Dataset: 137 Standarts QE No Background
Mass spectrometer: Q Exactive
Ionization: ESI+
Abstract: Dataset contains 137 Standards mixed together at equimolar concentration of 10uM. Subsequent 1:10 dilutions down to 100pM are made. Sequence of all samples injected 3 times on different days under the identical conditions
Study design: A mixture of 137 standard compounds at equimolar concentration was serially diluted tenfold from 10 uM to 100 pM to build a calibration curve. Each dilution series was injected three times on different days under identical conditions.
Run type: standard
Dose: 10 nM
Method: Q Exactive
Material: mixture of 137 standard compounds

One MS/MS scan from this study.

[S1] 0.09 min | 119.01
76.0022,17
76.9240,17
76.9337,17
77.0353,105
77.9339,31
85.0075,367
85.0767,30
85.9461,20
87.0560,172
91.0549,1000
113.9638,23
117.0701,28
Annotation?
Unknown.
